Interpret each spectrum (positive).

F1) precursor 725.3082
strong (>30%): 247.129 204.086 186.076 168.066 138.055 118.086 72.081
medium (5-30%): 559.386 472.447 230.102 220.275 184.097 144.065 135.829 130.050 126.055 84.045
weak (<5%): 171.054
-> Likely formula C29H48N4O17 ([M+H]+, ion C29H49N4O17+). (p = 0.80). Elutes at 83 s.
Peak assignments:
247.129 C10H19N2O5+
230.102 C10H16NO5+
204.086 C8H14NO5+
186.076 C8H12NO4+
184.097 C9H14NO3+
168.066 C8H10NO3+
144.065 C6H10NO3+
138.055 C7H8NO2+
130.050 C5H8NO3+
126.055 C6H8NO2+
118.086 C5H12NO2+
84.045 C4H6NO+
72.081 C4H10N+
Chance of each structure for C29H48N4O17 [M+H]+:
17% CC(=O)NC1C(OC2C(CO)OC(O)C(NC(C)=O)C2OC(C)C(=O)NC(CCC(=O)NC(C(=O)O)C(C)C)C(=O)O)OC(CO)C(O)C1O (in silico)
83% not listed

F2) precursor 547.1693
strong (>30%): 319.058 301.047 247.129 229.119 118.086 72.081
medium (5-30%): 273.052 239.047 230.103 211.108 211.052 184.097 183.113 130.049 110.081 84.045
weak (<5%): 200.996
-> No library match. No confident formula. Small ions: 118.086 C5H12NO2+, 72.081 C4H10N+. Elutes at 83 s.

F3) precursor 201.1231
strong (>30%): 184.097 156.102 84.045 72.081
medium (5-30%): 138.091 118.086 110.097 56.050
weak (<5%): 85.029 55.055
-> Tentatively 2-(4-aminobut-2-enoylamino)-3-methylbutanoic acid, CC(C)C(NC(=O)C=CCN)C(=O)O (C9H16N2O3, [M+H]+). Class: Carboxylic acids and derivatives. (p = 0.55). Elutes at 83 s.
Peak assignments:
184.097 C9H14NO3+ loss of NH3
156.102 C8H14NO2+ loss of CH3NO
138.091 C8H12NO+ loss of CH5NO2
118.086 C5H12NO2+ loss of C4H5NO
110.097 C7H12N+ loss of C2H5NO3
84.045 C4H6NO+
72.081 C4H10N+
56.050 C3H6N+
55.055 C4H7+
Chance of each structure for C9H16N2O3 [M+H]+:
55% 2-(4-aminobut-2-enoylamino)-3-methylbutanoic acid, CC(C)C(NC(=O)C=CCN)C(=O)O
6% CC=C(N)C(=O)NC(C(=O)O)C(C)C (in silico)
39% not listed

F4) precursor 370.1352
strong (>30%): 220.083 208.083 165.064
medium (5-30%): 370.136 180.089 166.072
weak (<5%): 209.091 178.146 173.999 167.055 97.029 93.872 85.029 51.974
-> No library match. Ranked ion formulas (unconfirmed): C14H20N5O7+ (79% of fragment height); C14H28NO6S2+ (79% of fragment height). If right, neutral C14H19N5O7, [M+H]+. If C14H20N5O7+: main product ions: 220.083 C9H10N5O2+, 208.083 C8H10N5O2+, 180.089 C7H10N5O+, 166.072 C6H8N5O+. Precursor loses C6H10O5 to 208.083. Elutes at 89 s.

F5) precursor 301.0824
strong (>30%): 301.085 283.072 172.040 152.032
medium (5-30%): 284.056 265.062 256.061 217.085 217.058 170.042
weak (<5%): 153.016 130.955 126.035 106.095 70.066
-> Tentatively gamma-Glutamylmethionine, CSCCC(NC(=O)CCC(N)C(=O)O)C(=O)O (C10H18N2O5S, [M+Na]+). Class: Carboxylic acids and derivatives. (p = 0.63). Elutes at 90 s.
Peak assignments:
301.085 C10H18N2NaO5S+ precursor
284.056 C10H15NNaO5S+ loss of NH3
283.072 C10H16N2NaO4S+ loss of H2O
172.040 C5H11NNaO2S+
170.042 C5H9NNaO4+
153.016 C5H6NaO4+
152.032 C5H7NNaO3+
Chance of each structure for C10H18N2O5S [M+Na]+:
63% gamma-Glutamylmethionine, CSCCC(NC(=O)CCC(N)C(=O)O)C(=O)O
37% not listed

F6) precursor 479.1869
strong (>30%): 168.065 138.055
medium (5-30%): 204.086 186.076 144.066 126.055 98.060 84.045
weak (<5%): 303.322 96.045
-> Likely (NAG)(NAM)-None, CC(=O)NC1C(OC2C(CO)OC(O)C(NC(C)=O)C2OC(C)C(=O)O)OC(CO)C(O)C1O or a close isomer (C19H32N2O13, [M+H-H2O]+). Class: Organooxygen compounds. (p = 0.82). Elutes at 92 s.
Peak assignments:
204.086 C8H14NO5+
186.076 C8H12NO4+
168.065 C8H10NO3+
144.066 C6H10NO3+
138.055 C7H8NO2+
126.055 C6H8NO2+
98.060 C5H8NO+
96.045 C5H6NO+
84.045 C4H6NO+
Chance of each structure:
48% (NAG)(NAM)-None, CC(=O)NC1C(OC2C(CO)OC(O)C(NC(C)=O)C2OC(C)C(=O)O)OC(CO)C(O)C1O as [M+H-H2O]+
7% (NAG)(anNAM)-None, CC(=O)NC1C(OC2C3COC(O3)C(NC(C)=O)C2OC(C)C(=O)O)OC(CO)C(O)C1O as [M+H]+
7% beta-MurNAc-(1->4)-GlcpNAc, CC(=O)NC1C(O)OC(CO)C(OC2OC(CO)C(O)C(OC(C)C(=O)O)C2NC(C)=O)C1O as [M+H-H2O]+
3% CC(=O)NC1C(OC(=O)C(C)OC2C(O)C(CO)OC(O)C2NC(C)=O)OC(CO)C(O)C1O as [M+H-H2O]+
35% not listed

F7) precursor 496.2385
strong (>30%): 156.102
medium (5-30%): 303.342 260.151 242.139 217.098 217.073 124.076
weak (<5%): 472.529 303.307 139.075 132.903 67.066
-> Tentative composition C21H38NO12+. Class: Organooxygen compounds. (p = 0.73). Elutes at 94 s.
Peak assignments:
242.139 C12H20NO4+
217.073 C12H11NO3+•
156.102 C8H14NO2+
139.075 C8H11O2+
124.076 C7H10NO+

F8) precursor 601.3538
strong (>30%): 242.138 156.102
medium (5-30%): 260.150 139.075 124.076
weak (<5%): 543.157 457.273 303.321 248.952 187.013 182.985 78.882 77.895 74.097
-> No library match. Ranked ion formulas (unconfirmed): C23H53F3N4O8P+ (82% of fragment height); C26H53N2O13+ (69% of fragment height). If C23H53F3N4O8P+: main product ions: 242.138 C12H20NO4+, 156.102 C8H14NO2+, 74.097 C4H12N+. Elutes at 94 s.

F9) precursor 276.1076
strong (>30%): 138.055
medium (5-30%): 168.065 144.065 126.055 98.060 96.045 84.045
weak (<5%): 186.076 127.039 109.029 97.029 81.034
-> Likely N-Acetylmuramic Acid, CC(=O)NC1C(O)OC(CO)C(O)C1OC(C)C(=O)O (C11H19NO8, [M+H-H2O]+). Class: Organooxygen compounds. (p = 0.77). Elutes at 95 s.
Peak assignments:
186.076 C8H12NO4+ loss of C3H6O3
168.065 C8H10NO3+
144.065 C6H10NO3+
138.055 C7H8NO2+
126.055 C6H8NO2+
98.060 C5H8NO+
96.045 C5H6NO+
84.045 C4H6NO+
Chance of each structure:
77% N-Acetylmuramic Acid, CC(=O)NC1C(O)OC(CO)C(O)C1OC(C)C(=O)O as [M+H-H2O]+
13% CC(O)=NC1C2OCC(O2)C(O)C1OC(C)C(=O)O as [M+H]+
10% not listed

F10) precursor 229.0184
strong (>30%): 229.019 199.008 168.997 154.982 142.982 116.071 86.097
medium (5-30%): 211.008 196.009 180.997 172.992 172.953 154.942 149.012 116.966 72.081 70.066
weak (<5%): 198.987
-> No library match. No confident formula. Precursor loses H2O to 211.008, CH2O to 199.008, C2H4O2 to 168.997. Elutes at 95 s.

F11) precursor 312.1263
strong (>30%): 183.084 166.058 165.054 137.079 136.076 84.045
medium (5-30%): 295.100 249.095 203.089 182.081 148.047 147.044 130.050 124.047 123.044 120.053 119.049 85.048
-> Tentatively Glutamyltyrosine, NC(CCC(=O)NC(Cc1ccc(O)cc1)C(=O)O)C(=O)O (C14H18N2O6, [M+H]+). What was isolated is the M+1 isotope of that ion. (p = 0.58). Elutes at 99 s.

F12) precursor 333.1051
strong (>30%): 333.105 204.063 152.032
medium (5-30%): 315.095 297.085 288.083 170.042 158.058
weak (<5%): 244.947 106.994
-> Tentatively Glutamyltyrosine, NC(CCC(=O)NC(Cc1ccc(O)cc1)C(=O)O)C(=O)O or a related isomer (C14H18N2O6, [M+Na]+). Class: Carboxylic acids and derivatives. (p = 0.66). Elutes at 100 s.
Peak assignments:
333.105 C14H18N2NaO6+ precursor
315.095 C14H16N2NaO5+ loss of H2O
204.063 C9H11NNaO3+
170.042 C5H9NNaO4+
158.058 C8H9NNaO+
152.032 C5H7NNaO3+
Chance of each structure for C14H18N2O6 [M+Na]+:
13% Glutamyltyrosine, NC(CCC(=O)NC(Cc1ccc(O)cc1)C(=O)O)C(=O)O
6% NC(CCC(=O)OC(=O)C(N)Cc1ccc(O)cc1)C(=O)O
81% not listed

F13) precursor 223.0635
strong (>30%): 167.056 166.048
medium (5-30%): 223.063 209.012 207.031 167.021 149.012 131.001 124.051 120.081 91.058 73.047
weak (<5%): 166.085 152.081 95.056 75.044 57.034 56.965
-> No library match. No confident formula. Small ions: 124.051 C5H6N3O+, 120.081 C8H10N+. Elutes at 105 s.

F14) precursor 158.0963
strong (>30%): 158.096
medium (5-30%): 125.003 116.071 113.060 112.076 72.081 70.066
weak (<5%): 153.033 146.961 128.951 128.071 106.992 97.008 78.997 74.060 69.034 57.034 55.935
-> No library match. No confident formula. Small ions: 70.066 C4H8N+. Commonly read as 70.066 (proline immonium), though other structures fit. Elutes at 108 s.

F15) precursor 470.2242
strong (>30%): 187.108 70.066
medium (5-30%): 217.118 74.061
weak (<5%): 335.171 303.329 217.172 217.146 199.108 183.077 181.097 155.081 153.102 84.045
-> Likely formula C20H31N5O8 ([M+H]+, ion C20H32N5O8+). Class: Polypeptides. (p = 0.87). Elutes at 110 s.
Peak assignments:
217.118 C9H17N2O4+
187.108 C8H15N2O3+
74.061 C3H8NO+
70.066 C4H8N+
Chance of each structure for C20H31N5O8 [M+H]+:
16% CC(NC(=O)C1CCCN1C(=O)C(NC(=O)C(C)NC(=O)C1CCC(=O)N1)C(C)O)C(=O)O (in silico)
84% not listed

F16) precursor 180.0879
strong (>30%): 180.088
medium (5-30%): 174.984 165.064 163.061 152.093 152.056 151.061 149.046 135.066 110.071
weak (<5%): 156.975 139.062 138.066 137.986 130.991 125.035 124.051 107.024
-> Likely formula C7H9N5O ([M+H]+, ion C7H10N5O+). (p = 0.83). Elutes at 111 s.
Peak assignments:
180.088 C7H10N5O+ precursor
163.061 C7H7N4O+ loss of NH3
152.093 C6H10N5+ loss of CO
152.056 C5H6N5O+ loss of C2H4
151.061 C6H7N4O+ loss of CH3N
149.046 C6H5N4O+ loss of CH5N
139.062 C5H7N4O+ loss of C2H3N
138.066 C6H8N3O+ loss of CH2N2
135.066 C6H7N4+ loss of CH3NO
124.051 C5H6N3O+ loss of C2H4N2
110.071 C5H8N3+ loss of C2H2N2O
107.024 C5H3N2O+ loss of C2H7N3

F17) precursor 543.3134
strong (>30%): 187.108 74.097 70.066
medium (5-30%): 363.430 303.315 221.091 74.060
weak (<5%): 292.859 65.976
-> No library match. No confident formula. Small ions: 74.097 C4H12N+, 74.060 C3H8NO+, 70.066 C4H8N+. Commonly read as 70.066 (proline immonium), though other structures fit. Elutes at 111 s.

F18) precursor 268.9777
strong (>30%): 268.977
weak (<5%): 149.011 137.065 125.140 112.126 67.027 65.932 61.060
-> Likely siloxane background ion. This scan alone may not settle the call. (p = 0.90). Elutes at 131 s.

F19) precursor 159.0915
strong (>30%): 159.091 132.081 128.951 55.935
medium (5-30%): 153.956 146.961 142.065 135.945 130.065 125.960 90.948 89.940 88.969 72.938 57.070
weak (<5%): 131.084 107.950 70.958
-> Ion formula C10H11N2+; adduct and structure open. Elutes at 132 s.

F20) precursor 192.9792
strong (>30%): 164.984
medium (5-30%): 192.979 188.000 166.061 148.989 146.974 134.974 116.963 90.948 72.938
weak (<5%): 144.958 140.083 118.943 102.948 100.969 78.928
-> Likely inorganic or metal-containing ion. (p = 0.80). Elutes at 133 s.

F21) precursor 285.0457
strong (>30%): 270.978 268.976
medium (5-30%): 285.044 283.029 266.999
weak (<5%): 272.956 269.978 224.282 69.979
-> Likely inorganic or metal-containing ion. (p = 0.80). Elutes at 136 s.

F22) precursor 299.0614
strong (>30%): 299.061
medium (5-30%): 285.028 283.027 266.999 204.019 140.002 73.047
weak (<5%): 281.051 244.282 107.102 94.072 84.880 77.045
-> Likely metal adduct ion. (p = 0.52). Elutes at 139 s.

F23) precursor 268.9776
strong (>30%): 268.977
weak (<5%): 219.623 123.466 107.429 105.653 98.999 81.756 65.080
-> Likely siloxane background ion. This scan alone may not settle the call. (p = 0.87). Elutes at 146 s.

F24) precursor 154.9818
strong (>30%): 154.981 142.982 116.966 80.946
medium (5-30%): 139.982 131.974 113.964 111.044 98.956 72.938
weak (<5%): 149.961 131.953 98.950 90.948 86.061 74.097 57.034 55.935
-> Likely inorganic or metal-containing ion. (p = 0.80). Elutes at 154 s.

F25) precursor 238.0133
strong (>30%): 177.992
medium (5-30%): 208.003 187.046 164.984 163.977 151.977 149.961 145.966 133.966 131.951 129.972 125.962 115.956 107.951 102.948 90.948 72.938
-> Likely inorganic or metal-containing ion. (p = 0.80). Elutes at 156 s.

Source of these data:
Source: Synechococcus elongatus
Mass spectrometer: Q Exactive HF
Preparation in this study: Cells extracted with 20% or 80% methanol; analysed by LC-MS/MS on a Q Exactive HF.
This injection: strain: PCC 7942; genotype: cutA knockout; extract: 20% methanol
Data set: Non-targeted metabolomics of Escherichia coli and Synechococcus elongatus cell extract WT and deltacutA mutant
